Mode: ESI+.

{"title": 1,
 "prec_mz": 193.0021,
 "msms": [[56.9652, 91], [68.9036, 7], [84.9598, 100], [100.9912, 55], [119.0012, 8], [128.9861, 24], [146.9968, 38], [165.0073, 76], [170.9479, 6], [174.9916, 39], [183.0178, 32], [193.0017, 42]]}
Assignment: Reads as calcium adduct ion (CaC4H9O6+). Retention time: 135 s.

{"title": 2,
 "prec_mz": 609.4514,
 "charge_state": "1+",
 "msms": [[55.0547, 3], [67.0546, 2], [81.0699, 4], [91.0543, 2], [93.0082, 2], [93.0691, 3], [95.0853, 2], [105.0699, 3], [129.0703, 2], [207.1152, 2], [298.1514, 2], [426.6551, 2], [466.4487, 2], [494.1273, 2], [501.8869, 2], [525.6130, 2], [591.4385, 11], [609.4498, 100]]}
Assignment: Best ion formula, uncertain: C39H61O5+. Retention time: 1133 s.

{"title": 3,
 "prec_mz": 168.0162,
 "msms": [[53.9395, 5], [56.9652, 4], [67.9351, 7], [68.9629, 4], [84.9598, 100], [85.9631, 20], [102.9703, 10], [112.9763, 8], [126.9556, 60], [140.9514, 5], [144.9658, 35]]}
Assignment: Likely inorganic or metal-containing ion. Retention time: 1490 s.

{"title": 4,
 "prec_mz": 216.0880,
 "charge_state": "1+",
 "msms": [[53.0390, 5, "C4H5+"], [81.0337, 100, "C5H5O+"], [121.0649, 5], [157.0262, 14], [216.0853, 20]]}
Assignment: C10H10N5O+; most likely C10H9N5O as [M+H]+. No structure assigned. Retention time: 320 s.
Chance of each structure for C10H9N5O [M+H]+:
  kinetin, c1coc(CNc2[nH]cnc3ncnc2-3)c1 (0.21)
  N-(furan-2-ylmethyl)-1H-pyrazolo[5,4-d]pyrimidin-4-amine, c1coc(CN=c2ncnc3[nH][nH]cc2-3)c1 (0.05)
  none of these (0.74)

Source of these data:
Organism or sample type: Camellia sinensis
Instrument: Thermo Q-Exactive Focus
Study design: Chemical diversity of Chinese dark teas of different types, brands and storage ages was profiled by LC-MS. Metabolites shared between the teas and fungi isolated from them were compared.
Treatment: Fuzhuan brick tea
Factory: Hunan Baishaxi Tea Factory Co. Ltd
Material: dark tea leaves
Time: 1 years storage
Dataset: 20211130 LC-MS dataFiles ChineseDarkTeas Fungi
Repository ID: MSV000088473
